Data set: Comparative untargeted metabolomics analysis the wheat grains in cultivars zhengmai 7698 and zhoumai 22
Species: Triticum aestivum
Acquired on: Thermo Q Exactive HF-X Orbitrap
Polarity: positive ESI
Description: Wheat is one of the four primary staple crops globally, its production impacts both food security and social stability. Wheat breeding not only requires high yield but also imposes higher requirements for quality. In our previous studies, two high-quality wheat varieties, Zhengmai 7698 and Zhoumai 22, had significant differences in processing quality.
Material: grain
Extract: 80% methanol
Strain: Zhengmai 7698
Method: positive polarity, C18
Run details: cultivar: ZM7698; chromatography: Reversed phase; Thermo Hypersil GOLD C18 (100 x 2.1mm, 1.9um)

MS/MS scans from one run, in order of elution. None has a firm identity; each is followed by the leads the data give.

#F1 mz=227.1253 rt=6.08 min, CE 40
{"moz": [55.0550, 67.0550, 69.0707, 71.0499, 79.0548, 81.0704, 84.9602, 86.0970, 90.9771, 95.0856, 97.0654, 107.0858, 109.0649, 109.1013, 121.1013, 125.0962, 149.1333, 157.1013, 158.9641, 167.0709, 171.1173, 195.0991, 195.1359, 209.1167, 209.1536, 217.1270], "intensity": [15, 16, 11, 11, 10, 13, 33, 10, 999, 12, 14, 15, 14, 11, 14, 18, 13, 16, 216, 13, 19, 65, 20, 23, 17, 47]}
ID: Best ion formula, uncertain: C10H20NaO4+. A better scan would help confirm this. Some main peaks are unassigned, so the spectrum may be mixed. The spectrum may be mixed.

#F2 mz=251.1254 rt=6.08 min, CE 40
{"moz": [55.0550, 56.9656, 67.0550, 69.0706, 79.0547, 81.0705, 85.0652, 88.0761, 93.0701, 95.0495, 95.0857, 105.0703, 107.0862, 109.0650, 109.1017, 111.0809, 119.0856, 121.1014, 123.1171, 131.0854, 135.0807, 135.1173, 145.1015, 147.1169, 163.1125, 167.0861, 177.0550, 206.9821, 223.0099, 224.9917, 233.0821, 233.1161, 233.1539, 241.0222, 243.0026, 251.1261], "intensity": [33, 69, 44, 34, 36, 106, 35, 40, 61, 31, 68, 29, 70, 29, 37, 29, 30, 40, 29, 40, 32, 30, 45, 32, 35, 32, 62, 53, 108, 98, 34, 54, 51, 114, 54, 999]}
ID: Ion C12H20NaO4+, likely [M+Na]+ of C12H20O4; structure open. Estimated probability 0.87. The spectrum may be mixed.
Peak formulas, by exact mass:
- 251.1261: precursor
- 233.1161: C12H18NaO3+ (H2O lost)
- 163.1125: C11H15O+ (CH5NaO3 lost)
- 147.1169: C11H15+
- 145.1015: C11H13+
- 135.1173: C10H15+
- 135.0807: C9H11O+
- 131.0854: C10H11+
- 123.1171: C9H15+
- 121.1014: C9H13+
- 119.0856: C9H11+
- 111.0809: C7H11O+
- 109.1017: C8H13+
- 109.0650: C7H9O+
- 107.0862: C8H11+
- 105.0703: C8H9+
- 95.0857: C7H11+
- 95.0495: C6H7O+
- 93.0701: C7H9+
- 85.0652: C5H9O+
- 81.0705: C6H9+
- 79.0547: C6H7+
- 69.0706: C5H9+
- 67.0550: C5H7+
- 55.0550: C4H7+

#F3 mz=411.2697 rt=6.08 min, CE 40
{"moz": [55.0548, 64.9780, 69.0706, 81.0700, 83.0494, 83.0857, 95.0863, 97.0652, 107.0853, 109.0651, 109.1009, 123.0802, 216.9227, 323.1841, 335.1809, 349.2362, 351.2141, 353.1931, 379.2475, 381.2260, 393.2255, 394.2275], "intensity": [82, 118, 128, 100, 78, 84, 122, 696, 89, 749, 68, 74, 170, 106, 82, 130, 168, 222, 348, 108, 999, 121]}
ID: Fragments with one fitting formula: 109.1009 C8H13+, 109.0651 C7H9O+, 107.0853 C8H11+, 97.0652 C6H9O+, 95.0863 C7H11+, 83.0857 C6H11+, 83.0494 C5H7O+, 81.0700 C6H9+, 69.0706 C5H9+, 55.0548 C4H7+. The spectrum may be mixed.

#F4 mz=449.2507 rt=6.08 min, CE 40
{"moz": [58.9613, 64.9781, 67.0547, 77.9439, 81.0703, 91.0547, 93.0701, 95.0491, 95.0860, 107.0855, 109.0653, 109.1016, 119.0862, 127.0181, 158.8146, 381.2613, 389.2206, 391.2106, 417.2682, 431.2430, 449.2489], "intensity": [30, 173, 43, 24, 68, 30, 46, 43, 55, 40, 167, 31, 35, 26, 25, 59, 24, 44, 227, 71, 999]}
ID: Precursor loses H2O to 431.2430. Fragments with one fitting formula: 119.0862 C9H11+, 109.1016 C8H13+, 109.0653 C7H9O+, 107.0855 C8H11+, 95.0860 C7H11+, 93.0701 C7H9+, 91.0547 C7H7+, 81.0703 C6H9+, 67.0547 C5H7+.

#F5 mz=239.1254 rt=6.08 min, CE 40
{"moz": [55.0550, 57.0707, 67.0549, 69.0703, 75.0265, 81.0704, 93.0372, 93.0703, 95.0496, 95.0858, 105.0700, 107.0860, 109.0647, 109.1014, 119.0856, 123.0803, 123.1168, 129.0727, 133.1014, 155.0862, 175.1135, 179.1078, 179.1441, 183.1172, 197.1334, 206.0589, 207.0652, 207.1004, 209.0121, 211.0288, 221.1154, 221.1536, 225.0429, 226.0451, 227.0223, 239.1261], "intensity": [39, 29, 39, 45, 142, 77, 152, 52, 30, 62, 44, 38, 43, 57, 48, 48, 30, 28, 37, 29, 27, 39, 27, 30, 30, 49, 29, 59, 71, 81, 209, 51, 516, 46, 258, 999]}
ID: Ion C11H20NaO4+, likely [M+Na]+ of C11H20O4; structure open.

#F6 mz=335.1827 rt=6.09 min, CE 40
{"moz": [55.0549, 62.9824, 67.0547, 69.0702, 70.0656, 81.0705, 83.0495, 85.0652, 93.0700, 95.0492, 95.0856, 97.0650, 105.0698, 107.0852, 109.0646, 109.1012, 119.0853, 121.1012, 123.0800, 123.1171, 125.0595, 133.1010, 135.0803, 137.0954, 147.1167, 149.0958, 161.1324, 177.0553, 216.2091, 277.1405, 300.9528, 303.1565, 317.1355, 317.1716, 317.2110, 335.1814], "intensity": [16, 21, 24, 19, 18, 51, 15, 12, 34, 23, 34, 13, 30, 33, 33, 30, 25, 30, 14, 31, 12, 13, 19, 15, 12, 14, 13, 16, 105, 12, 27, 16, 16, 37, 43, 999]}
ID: Precursor loses CH4O to 303.1565. Fragments with one fitting formula: 161.1324 C12H17+, 147.1167 C11H15+, 133.1010 C10H13+, 123.1171 C9H15+, 121.1012 C9H13+, 119.0853 C9H11+, 109.1012 C8H13+, 107.0852 C8H11+, 105.0698 C8H9+, 95.0856 C7H11+, 93.0700 C7H9+, 85.0652 C5H9O+, 83.0495 C5H7O+, 81.0705 C6H9+, 70.0656 C4H8N+, 69.0702 C5H9+, 67.0547 C5H7+, 55.0549 C4H7+. Often a marker: 70.0656 (proline immonium); isomers are possible.

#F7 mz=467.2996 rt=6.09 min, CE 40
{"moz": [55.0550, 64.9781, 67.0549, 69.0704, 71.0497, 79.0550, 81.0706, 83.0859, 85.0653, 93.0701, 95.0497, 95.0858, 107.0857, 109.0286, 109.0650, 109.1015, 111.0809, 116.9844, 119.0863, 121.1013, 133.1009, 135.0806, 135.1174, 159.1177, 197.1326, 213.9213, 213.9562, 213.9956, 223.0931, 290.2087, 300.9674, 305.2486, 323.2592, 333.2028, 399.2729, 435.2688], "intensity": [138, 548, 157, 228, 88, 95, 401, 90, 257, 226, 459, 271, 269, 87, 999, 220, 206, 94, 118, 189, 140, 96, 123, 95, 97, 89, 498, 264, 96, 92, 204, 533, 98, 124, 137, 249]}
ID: Best ion formula, uncertain: C26H43O7+. This ion alone may not settle the call. Estimated probability 0.54.
Peak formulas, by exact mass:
- 323.2592: C20H35O3+
- 305.2486: C20H33O2+
- 197.1326: C15H17+
- 159.1177: C12H15+
- 135.1174: C10H15+
- 135.0806: C9H11O+
- 133.1009: C10H13+
- 121.1013: C9H13+
- 119.0863: C9H11+
- 111.0809: C7H11O+
- 109.1015: C8H13+
- 109.0650: C7H9O+
- 109.0286: C6H5O2+
- 107.0857: C8H11+
- 95.0858: C7H11+
- 95.0497: C6H7O+
- 93.0701: C7H9+
- 85.0653: C5H9O+
- 83.0859: C6H11+
- 81.0706: C6H9+
- 79.0550: C6H7+
- 71.0497: C4H7O+
- 69.0704: C5H9+
- 67.0549: C5H7+
- 55.0550: C4H7+

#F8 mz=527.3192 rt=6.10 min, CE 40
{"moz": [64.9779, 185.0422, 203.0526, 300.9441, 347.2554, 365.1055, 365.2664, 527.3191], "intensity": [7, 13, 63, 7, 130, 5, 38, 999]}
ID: Ion C26H48NaO9+, likely [M+Na]+ of C26H48O9; structure open. Estimated probability 0.79.
Peak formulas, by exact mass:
- 527.3191: precursor
- 365.2664: C20H38NaO4+
- 347.2554: C20H36NaO3+
- 203.0526: C6H12NaO6+
- 185.0422: C6H10NaO5+

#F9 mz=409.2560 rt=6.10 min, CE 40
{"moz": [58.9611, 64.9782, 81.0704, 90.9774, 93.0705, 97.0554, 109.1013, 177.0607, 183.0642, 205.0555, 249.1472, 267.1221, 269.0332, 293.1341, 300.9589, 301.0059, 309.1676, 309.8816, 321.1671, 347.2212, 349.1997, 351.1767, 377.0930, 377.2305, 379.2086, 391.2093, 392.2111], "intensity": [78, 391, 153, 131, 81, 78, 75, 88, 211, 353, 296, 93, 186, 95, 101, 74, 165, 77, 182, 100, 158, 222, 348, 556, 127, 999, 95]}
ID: Best ion formula, uncertain: C21H38NaO6+. This ion alone may not settle the call. The spectrum may be mixed.

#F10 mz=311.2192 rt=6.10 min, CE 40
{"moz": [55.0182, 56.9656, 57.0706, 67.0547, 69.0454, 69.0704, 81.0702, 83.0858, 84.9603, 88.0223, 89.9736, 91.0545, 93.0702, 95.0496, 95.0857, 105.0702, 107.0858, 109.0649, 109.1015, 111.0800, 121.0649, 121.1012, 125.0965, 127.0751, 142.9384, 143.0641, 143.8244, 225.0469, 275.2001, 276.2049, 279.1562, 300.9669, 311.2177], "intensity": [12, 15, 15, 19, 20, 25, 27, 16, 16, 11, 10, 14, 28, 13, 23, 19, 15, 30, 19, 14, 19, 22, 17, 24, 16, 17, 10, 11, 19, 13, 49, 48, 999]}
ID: Precursor loses 2 H2O to 275.2001. Fragments with one fitting formula: 109.1015 C8H13+, 107.0858 C8H11+, 105.0702 C8H9+, 95.0857 C7H11+, 95.0496 C6H7O+, 93.0702 C7H9+, 91.0545 C7H7+, 83.0858 C6H11+, 81.0702 C6H9+, 69.0704 C5H9+, 69.0454 C3H5N2+, 67.0547 C5H7+, 57.0706 C4H9+, 55.0182 C3H3O+. Often a marker: 91.0545 (benzyl or tropylium); isomers are possible. The spectrum may be mixed.

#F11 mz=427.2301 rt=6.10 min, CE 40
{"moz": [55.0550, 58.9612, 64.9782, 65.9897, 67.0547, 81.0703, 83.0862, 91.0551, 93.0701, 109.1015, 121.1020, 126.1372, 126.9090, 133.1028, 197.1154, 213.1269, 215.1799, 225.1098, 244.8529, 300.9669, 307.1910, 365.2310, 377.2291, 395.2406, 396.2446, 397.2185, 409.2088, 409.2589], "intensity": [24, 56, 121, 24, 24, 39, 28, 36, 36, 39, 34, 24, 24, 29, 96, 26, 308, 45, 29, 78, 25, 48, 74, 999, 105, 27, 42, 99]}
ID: Best ion formula, uncertain: C20H36NaO8+. The spectrum may be mixed.

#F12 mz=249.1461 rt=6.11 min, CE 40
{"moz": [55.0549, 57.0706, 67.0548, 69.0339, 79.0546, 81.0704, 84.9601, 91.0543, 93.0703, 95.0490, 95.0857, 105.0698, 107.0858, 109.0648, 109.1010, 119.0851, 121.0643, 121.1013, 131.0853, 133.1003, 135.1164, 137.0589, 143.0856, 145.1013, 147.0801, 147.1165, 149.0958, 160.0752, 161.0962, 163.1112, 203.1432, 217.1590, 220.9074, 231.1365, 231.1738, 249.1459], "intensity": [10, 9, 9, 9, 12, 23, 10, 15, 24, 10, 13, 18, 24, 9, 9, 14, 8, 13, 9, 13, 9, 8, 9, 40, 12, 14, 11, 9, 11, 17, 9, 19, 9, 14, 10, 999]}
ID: Precursor loses H2O to 231.1365. Fragments with one fitting formula: 135.1164 C10H15+, 121.1013 C9H13+, 109.1010 C8H13+, 107.0858 C8H11+, 95.0857 C7H11+, 93.0703 C7H9+, 81.0704 C6H9+, 79.0546 C6H7+, 69.0339 C4H5O+, 67.0548 C5H7+, 57.0706 C4H9+, 55.0549 C4H7+.

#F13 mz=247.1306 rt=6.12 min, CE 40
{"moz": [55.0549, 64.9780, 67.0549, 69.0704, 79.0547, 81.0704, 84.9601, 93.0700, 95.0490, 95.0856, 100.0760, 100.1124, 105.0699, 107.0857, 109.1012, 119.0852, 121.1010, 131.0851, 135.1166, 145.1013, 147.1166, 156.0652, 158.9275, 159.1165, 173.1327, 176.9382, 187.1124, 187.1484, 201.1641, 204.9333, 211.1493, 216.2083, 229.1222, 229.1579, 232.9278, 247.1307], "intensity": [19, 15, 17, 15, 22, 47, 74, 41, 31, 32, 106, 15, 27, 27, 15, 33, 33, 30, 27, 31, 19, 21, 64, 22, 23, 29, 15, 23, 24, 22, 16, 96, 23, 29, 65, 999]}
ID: Ion C13H20NaO3+, likely [M+Na]+ of C13H20O3; structure open.

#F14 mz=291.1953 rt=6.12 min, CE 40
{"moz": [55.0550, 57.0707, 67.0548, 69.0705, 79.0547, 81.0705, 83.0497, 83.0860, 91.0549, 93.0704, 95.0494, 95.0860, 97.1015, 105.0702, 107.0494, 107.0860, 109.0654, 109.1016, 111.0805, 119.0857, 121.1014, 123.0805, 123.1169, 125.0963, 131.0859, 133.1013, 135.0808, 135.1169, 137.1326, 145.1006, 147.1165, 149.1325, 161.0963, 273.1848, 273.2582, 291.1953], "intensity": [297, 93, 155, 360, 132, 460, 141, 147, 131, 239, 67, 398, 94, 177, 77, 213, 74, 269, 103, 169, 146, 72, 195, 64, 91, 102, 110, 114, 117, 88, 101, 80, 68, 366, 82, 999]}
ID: Best ion formula, uncertain: C18H27O3+. Estimated probability 0.85. The spectrum may be mixed.
Peak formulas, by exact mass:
- 291.1953: precursor
- 273.1848: C18H25O2+ (H2O lost)
- 161.0963: C11H13O+
- 149.1325: C11H17+
- 147.1165: C11H15+
- 145.1006: C11H13+
- 137.1326: C10H17+
- 135.1169: C10H15+
- 135.0808: C9H11O+
- 133.1013: C10H13+
- 131.0859: C10H11+
- 125.0963: C8H13O+
- 123.1169: C9H15+
- 123.0805: C8H11O+
- 121.1014: C9H13+
- 119.0857: C9H11+
- 111.0805: C7H11O+
- 109.1016: C8H13+
- 109.0654: C7H9O+
- 107.0860: C8H11+
- 107.0494: C7H7O+
- 105.0702: C8H9+
- 97.1015: C7H13+
- 95.0860: C7H11+
- 95.0494: C6H7O+
- 93.0704: C7H9+
- 91.0549: C7H7+
- 83.0860: C6H11+
- 83.0497: C5H7O+
- 81.0705: C6H9+
- 79.0547: C6H7+
- 69.0705: C5H9+
- 67.0548: C5H7+
- 57.0707: C4H9+
- 55.0550: C4H7+

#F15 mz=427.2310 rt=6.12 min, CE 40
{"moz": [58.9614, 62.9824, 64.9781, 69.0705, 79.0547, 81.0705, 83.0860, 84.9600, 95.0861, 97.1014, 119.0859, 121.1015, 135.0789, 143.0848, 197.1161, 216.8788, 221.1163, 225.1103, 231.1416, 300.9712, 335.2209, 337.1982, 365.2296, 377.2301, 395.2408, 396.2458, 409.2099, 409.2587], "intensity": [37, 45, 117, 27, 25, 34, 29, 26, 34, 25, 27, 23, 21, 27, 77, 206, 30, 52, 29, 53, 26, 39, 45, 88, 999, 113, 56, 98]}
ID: Best ion formula, uncertain: C20H36NaO8+. The spectrum may be mixed.

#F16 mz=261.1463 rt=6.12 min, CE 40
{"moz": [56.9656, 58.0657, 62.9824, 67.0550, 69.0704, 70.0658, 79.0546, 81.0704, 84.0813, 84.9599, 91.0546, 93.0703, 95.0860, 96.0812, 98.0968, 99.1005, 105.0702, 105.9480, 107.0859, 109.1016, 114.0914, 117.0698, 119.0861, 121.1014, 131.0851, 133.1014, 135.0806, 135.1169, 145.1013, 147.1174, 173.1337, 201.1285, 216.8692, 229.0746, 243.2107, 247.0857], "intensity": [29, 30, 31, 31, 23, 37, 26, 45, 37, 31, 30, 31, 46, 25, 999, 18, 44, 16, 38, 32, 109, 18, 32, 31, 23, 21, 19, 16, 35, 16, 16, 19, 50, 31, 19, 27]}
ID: Fragments with one fitting formula: 98.0968 C6H12N+. The spectrum may be mixed.
